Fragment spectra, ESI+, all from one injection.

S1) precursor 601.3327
mz:54.9526 int:4, mz:57.0703 int:15 <C4H9+>, mz:60.9258 int:4, mz:61.0205 int:4, mz:71.0857 int:13 <C5H11+>, mz:85.1011 int:5 <C6H13+>, mz:95.0854 int:7 <C7H11+>, mz:98.9838 int:11 <H4O4P+>, mz:155.0098 int:22 <C3H8O5P+>, mz:341.3048 int:100 <C21H41O3+>
Call: Probably LPI 18:0, C27H53O12P, as [M+H]+. Retention time: 6.7 min.

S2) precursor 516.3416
mz:86.0963 int:22 <C5H12N+>, mz:104.1068 int:100 <C5H14NO+>, mz:146.9818 int:4, mz:457.2683 int:51 <C22H43NaO6P+ loss of C3H9N>, mz:516.3356 int:8
Call: Likely formula C25H52NO6P ([M+Na]+, ion C25H52NNaO6P+). Retention time: 6.8 min.

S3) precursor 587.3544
mz:57.0338 int:10 <C3H5O+>, mz:57.0703 int:30 <C4H9+>, mz:71.0857 int:27 <C5H11+>, mz:75.0442 int:90 <C3H7O2+>, mz:81.0334 int:31 <C5H5O+>, mz:83.0857 int:7 <C6H11+>, mz:85.0285 int:7 <C4H5O2+>, mz:85.1011 int:22 <C6H13+>, mz:91.8655 int:6, mz:97.1011 int:9 <C7H13+>, mz:98.9840 int:100 <H4O4P+>, mz:104.1068 int:7, mz:109.0283 int:64 <C6H5O2+>, mz:127.0388 int:15 <C6H7O3+>, mz:145.0489 int:12 <C6H9O4+>, mz:155.0102 int:7 <C3H8O5P+>, mz:163.0601 int:21 <C6H11O5+>, mz:261.0370 int:82 <C6H14O9P+>, mz:266.7967 int:6, mz:327.3265 int:6 <C21H43O2+>
Call: Likely formula C27H55O11P ([M+H]+, ion C27H56O11P+). Retention time: 6.8 min.

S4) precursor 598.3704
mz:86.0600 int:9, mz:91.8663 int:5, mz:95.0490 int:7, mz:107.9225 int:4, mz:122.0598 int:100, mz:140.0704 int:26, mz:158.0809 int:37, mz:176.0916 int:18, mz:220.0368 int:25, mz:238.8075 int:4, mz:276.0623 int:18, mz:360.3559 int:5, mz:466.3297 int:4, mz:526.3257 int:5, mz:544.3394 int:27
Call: Tentative formulas, best first: C28H57NO10P+ (85% of fragment height); C33H53NNaO7+ (85% of fragment height). If C28H57NO10P+: fragments: 544.3394 C28H51NO7P+, 466.3297 C23H49NO6P+, 276.0623 C10H15NO6P+, 220.0368 C7H11NO5P+, 176.0916 C7H14NO4+, 158.0809 C7H12NO3+, 140.0704 C7H10NO2+, 122.0598 C7H8NO+, 95.0490 C6H7O+, 86.0600 C4H8NO+. Losses from the precursor: 3 H2O to 544.3394. Retention time: 7.0 min.

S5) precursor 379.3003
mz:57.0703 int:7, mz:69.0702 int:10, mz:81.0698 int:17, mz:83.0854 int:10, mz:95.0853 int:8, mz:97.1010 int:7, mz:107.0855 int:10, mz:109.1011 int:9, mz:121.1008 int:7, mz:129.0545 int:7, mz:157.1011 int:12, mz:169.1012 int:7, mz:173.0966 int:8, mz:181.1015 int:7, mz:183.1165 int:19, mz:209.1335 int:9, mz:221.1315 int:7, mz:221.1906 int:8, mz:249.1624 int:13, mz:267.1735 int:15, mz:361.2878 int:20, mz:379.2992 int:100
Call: Small ions: 169.1012 C13H13+, 157.1011 C12H13+, 129.0545 C6H9O3+, 121.1008 C9H13+, 109.1011 C8H13+, 107.0855 C8H11+, 97.1010 C7H13+, 95.0853 C7H11+, 83.0854 C6H11+, 81.0698 C6H9+, 69.0702 C5H9+, 57.0703 C4H9+. Retention time: 7.0 min.

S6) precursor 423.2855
mz:55.0548 int:12 <C4H7+>, mz:57.0340 int:14 <C3H5O+>, mz:57.0703 int:19 <C4H9+>, mz:69.0701 int:10 <C5H9+>, mz:71.0855 int:10 <C5H11+>, mz:81.0699 int:11 <C6H9+>, mz:83.0857 int:22 <C6H11+>, mz:85.1009 int:10 <C6H13+>, mz:95.0854 int:10 <C7H11+>, mz:97.1007 int:10 <C7H13+>, mz:98.9840 int:56 <H4O4P+>, mz:109.1012 int:8 <C8H13+>, mz:121.1016 int:10 <C9H13+>, mz:155.0101 int:100 <C3H8O5P+>, mz:173.0962 int:9 <C12H13O+>, mz:181.1676 int:7, mz:184.0726 int:8, mz:227.8149 int:7, mz:283.1709 int:9, mz:357.8135 int:8, mz:403.3209 int:8, mz:405.3141 int:15
Call: Probably LPA O-18:1, C21H43O6P, as [M+H]+. Retention time: 7.1 min.

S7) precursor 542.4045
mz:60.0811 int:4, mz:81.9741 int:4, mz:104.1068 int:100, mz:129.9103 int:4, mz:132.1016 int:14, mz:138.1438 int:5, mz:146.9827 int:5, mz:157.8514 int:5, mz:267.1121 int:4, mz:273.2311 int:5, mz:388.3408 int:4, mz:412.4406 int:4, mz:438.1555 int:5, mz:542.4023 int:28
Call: Tentative formulas, best first: C30H56NO7+ (48% of fragment height). If C30H56NO7+: peaks explained: 388.3408 C22H46NO4+, 132.1016 C6H14NO2+, 104.1068 C5H14NO+. Retention time: 7.1 min.

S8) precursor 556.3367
mz:67.0544 int:3, mz:81.0702 int:8 <C6H9+>, mz:91.8677 int:8, mz:95.0854 int:6 <C7H11+>, mz:120.9659 int:28, mz:145.9973 int:13 <C2H6NNaO3P+>, mz:154.0125 int:4, mz:176.9915 int:6 <C3H7NaO5P+>, mz:195.0030 int:17 <C3H9NaO6P+>, mz:212.7648 int:4, mz:356.7499 int:4, mz:393.3355 int:16 <C25H45O3+>, mz:433.3286 int:5 <C25H46NaO4+>, mz:495.2831 int:29 <C25H45NaO6P+ loss of C2H7NO>, mz:513.2943 int:100 <C25H47NaO7P+ loss of C2H5N>, mz:536.2709 int:4, mz:556.3386 int:19 <precursor>
Call: Probably LPE 22:2, C27H52NO7P, as [M+Na]+. Retention time: 7.2 min.

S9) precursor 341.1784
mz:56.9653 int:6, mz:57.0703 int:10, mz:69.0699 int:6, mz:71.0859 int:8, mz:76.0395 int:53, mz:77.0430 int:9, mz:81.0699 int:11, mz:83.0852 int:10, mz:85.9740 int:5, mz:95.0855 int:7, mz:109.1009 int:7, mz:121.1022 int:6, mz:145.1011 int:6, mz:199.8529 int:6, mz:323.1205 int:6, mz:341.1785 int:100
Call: Small ions: 145.1011 C11H13+, 109.1009 C8H13+, 95.0855 C7H11+, 83.0852 C6H11+, 81.0699 C6H9+, 76.0395 C2H6NO2+, 71.0859 C5H11+, 69.0699 C5H9+, 57.0703 C4H9+. Retention time: 7.5 min.

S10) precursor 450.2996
mz:67.0543 int:6 <C5H7+>, mz:101.9047 int:5, mz:120.0806 int:100 <C8H10N+>, mz:131.0859 int:8 <C10H11+>, mz:145.1010 int:6 <C11H13+>, mz:166.0861 int:65 <C9H12NO2+>, mz:175.1476 int:7 <C13H19+>, mz:201.1635 int:14 <C15H21+>, mz:268.3258 int:6, mz:285.2216 int:12 <C20H29O+>, mz:294.7149 int:6
Call: Tentatively the lipid FA 20:5 amide of phenylalanine (C29H39NO3, [M+H]+). Retention time: 7.5 min.

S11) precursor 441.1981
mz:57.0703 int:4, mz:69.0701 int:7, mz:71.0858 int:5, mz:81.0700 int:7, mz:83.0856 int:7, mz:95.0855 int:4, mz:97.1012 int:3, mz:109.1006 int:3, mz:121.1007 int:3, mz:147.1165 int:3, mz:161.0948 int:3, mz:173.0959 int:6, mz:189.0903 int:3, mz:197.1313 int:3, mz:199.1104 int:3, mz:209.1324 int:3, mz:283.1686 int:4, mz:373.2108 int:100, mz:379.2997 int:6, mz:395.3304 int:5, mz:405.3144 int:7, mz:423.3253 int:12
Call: Small ions: 83.0856 C6H11+, 81.0700 C6H9+, 69.0701 C5H9+. Retention time: 7.8 min.

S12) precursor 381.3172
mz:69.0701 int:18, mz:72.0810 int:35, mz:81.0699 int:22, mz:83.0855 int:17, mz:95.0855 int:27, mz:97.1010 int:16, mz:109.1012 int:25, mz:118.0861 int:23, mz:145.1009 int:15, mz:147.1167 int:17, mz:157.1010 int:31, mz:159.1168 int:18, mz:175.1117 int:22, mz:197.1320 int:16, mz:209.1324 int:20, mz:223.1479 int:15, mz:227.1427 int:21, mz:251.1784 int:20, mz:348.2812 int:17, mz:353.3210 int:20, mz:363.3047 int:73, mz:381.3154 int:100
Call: Small ions: 159.1168 C12H15+, 157.1010 C12H13+, 147.1167 C11H15+, 145.1009 C11H13+, 118.0861 C5H12NO2+, 109.1012 C8H13+, 97.1010 C7H13+, 95.0855 C7H11+, 83.0855 C6H11+, 81.0699 C6H9+, 72.0810 C4H10N+, 69.0701 C5H9+. Retention time: 7.8 min.

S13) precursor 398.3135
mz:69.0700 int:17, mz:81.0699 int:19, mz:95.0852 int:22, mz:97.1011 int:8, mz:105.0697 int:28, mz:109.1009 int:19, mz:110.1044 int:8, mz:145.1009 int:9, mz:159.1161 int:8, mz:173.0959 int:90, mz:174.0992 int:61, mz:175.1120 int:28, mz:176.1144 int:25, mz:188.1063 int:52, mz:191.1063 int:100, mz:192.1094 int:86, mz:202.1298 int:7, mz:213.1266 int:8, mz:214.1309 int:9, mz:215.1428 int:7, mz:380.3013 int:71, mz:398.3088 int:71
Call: Small ions: 159.1161 C12H15+, 145.1009 C11H13+, 109.1009 C8H13+, 105.0697 C8H9+, 97.1011 C7H13+, 95.0852 C7H11+, 81.0699 C6H9+, 69.0700 C5H9+. Retention time: 7.8 min.

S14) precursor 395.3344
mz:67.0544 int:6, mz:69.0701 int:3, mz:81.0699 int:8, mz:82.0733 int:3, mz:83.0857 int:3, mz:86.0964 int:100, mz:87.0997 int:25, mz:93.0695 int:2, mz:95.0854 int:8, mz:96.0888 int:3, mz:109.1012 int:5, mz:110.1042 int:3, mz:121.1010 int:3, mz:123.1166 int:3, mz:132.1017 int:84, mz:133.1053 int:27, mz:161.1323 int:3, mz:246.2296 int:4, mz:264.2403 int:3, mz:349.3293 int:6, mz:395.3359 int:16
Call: Tentatively the lipid FA 18:2 amide of leucine (C24H43NO3, [M+H]+). The selected precursor is its M+1 isotope peak. Retention time: 8.0 min.

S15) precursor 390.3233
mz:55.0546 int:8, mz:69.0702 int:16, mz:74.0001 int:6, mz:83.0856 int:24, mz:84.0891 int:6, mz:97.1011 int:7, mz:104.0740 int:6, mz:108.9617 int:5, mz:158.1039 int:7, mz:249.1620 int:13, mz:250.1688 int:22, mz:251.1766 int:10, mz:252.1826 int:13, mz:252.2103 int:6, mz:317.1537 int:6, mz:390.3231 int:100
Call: Small ions: 97.1011 C7H13+, 83.0856 C6H11+, 69.0702 C5H9+, 55.0546 C4H7+. Retention time: 8.1 min.

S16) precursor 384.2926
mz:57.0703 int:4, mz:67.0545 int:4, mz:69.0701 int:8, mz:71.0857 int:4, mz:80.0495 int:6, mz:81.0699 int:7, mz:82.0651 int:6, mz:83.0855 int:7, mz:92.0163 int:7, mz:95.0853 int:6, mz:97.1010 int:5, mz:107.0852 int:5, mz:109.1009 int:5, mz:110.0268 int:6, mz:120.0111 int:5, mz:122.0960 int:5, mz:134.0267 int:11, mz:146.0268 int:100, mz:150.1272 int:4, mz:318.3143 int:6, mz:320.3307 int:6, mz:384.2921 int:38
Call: Tentative formulas, best first: C22H42NO2S+ (100% of fragment height). Small ions: 109.1009 C8H13+, 107.0852 C8H11+, 95.0853 C7H11+, 83.0855 C6H11+, 82.0651 C5H8N+, 81.0699 C6H9+, 80.0495 C5H6N+, 69.0701 C5H9+. Retention time: 8.5 min.

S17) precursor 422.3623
mz:55.0545 int:2, mz:67.0545 int:4 <C5H7+>, mz:69.0701 int:4, mz:81.0699 int:7 <C6H9+>, mz:83.0855 int:4, mz:86.0964 int:100 <C5H12N+>, mz:93.0699 int:3, mz:95.0854 int:9 <C7H11+>, mz:109.1010 int:4, mz:121.1009 int:3, mz:123.1164 int:2, mz:132.1017 int:93 <C6H14NO2+>, mz:133.1008 int:2, mz:161.1321 int:2, mz:273.2574 int:3, mz:354.2454 int:3, mz:376.3576 int:4, mz:422.3631 int:14 <precursor>
Call: Probably FA 20:2 amide of leucine, C26H47NO3, as [M+H]+. Retention time: 8.6 min.

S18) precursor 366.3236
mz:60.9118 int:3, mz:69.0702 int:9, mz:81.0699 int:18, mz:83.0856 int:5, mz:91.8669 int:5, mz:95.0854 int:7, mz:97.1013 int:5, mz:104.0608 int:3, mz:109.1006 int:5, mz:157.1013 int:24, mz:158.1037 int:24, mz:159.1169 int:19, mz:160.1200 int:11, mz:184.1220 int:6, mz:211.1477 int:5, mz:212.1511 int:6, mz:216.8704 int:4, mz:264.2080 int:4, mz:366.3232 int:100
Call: Small ions: 159.1169 C12H15+, 157.1013 C12H13+, 109.1006 C8H13+, 97.1013 C7H13+, 95.0854 C7H11+, 83.0856 C6H11+, 81.0699 C6H9+, 69.0702 C5H9+. Retention time: 8.7 min.

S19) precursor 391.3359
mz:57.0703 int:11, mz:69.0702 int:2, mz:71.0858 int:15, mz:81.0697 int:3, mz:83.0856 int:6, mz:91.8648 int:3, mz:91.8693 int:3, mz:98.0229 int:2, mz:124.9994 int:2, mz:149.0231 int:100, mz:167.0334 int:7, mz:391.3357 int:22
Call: Small ions: 83.0856 C6H11+, 71.0858 C5H11+, 57.0703 C4H9+. Retention time: 9.1 min.

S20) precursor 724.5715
mz:95.0850 int:6 <C7H11+>, mz:250.2539 int:10, mz:262.2525 int:100 <C18H32N+>, mz:280.2638 int:10 <C18H34NO+>, mz:341.8651 int:6, mz:544.5096 int:12 <C36H66NO2+>
Call: Tentatively the lipid HexCer 36:3;O2 (C42H77NO8, [M+H]+). Retention time: 9.6 min.

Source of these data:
Source given for the study: environmental samples
Instrument: Q Exactive
Study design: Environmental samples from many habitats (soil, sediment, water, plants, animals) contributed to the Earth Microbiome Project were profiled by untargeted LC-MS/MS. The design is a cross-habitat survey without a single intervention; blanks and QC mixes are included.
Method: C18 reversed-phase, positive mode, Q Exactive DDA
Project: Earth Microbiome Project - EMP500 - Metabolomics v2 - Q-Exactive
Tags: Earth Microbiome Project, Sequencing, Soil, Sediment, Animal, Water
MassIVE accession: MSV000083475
